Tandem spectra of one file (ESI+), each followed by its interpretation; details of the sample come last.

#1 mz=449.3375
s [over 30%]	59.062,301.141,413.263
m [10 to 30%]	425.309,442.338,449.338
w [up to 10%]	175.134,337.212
Ion formula probably C31H45O2+. May be an in-source fragment. Some main peaks are unassigned, so the spectrum may be mixed. Elutes at 482 s.

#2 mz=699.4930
s [over 30%]	478.391,601.517 [C37H70NaO4+],699.485
m [10 to 30%]	366.263,579.535 [C35H72NaO4+]
w [up to 10%]	357.279,380.280,429.302
A weak lead: PA 34:0, C37H73O8P, [M+Na]+. Another ion of the same compound would help confirm this. Elutes at 538 s.

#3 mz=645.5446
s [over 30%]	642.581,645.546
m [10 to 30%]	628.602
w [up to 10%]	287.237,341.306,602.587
Ion formula probably C41H73O5+. Some main peaks are unassigned, so the spectrum may be mixed. Elutes at 485 s.

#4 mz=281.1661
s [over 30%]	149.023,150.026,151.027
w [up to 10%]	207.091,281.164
Ion C16H23O4+, likely [M+H]+ of C16H22O4; structure open. Likely class: Benzene and substituted derivatives. What was isolated is the M+2 isotope of that ion. Elutes at 464 s.

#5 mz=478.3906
s [over 30%]	88.113 [C5H14N+]
m [10 to 30%]	369.353 [C27H45+],478.386 [precursor]
Ion formula probably C29H52NO4+. Likely class: Steroids and steroid derivatives. Elutes at 665 s.

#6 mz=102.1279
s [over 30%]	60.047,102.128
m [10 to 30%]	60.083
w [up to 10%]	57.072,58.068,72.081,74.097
Ion formula probably C6H16N+. Elutes at 664 s.

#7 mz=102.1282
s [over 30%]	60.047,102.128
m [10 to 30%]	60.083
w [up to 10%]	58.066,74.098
Ion C6H16N+, likely [M+H]+ of C6H15N; structure open. Elutes at 530 s.

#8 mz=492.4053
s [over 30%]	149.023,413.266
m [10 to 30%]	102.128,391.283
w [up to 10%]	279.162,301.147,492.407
Ion formula probably C30H54NO4+. This scan alone may not settle the call. Some main peaks are unassigned, so the spectrum may be mixed. Elutes at 514 s.

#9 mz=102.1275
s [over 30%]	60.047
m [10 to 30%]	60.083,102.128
Ion formula probably C6H16N+. Some main peaks are unassigned, so the spectrum may be mixed. Elutes at 786 s.

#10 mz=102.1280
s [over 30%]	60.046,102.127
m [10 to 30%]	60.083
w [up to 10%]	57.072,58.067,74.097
Ion C6H16N+, likely [M+H]+ of C6H15N; structure open. Elutes at 596 s.

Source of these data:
Organism: Mus musculus
Method: QTOF positive mode
Time: 1 year old
Sex: male
Genotype: ABCA1/ABCG1 double knockout, RPE specific (Tyrosinase Cre)
Material: retinal tissue
Title: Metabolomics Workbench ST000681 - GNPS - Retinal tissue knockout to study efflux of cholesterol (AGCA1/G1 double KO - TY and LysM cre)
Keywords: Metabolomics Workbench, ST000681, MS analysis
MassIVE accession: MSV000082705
